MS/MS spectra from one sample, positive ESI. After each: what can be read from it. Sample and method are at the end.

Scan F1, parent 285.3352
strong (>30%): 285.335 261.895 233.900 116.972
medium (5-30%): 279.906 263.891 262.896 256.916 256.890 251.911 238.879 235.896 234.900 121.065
Reads as inorganic or metal-containing ion. Confidence 0.80. Eluted at 330 s.

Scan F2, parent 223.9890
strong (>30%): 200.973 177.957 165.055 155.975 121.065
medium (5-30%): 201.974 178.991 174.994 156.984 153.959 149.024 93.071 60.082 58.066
Reads as inorganic or metal-containing ion. This scan alone may not settle the call. Confidence 0.78. Eluted at 329 s.

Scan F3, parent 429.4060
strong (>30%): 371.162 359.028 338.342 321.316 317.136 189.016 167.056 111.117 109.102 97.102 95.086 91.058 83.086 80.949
Tentative composition C25H53N2O3+. This scan alone may not settle the call. Confidence 0.76. Eluted at 330 s.
Peak formulas, by exact mass: 338.342 = C22H44NO+ loss of C3H9NO2 | 321.316 = C22H41O+ | 111.117 = C8H15+ | 109.102 = C8H13+ | 97.102 = C7H13+ | 95.086 = C7H11+ | 83.086 = C6H11+

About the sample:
Organism or sample type: Mus musculus
Acquired on: Q Exactive Plus
Study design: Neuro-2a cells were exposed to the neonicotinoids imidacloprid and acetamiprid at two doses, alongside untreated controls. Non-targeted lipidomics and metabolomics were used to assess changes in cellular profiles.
Strain: Neuro-2a
Material: cells
Treatment: acetamiprid
Data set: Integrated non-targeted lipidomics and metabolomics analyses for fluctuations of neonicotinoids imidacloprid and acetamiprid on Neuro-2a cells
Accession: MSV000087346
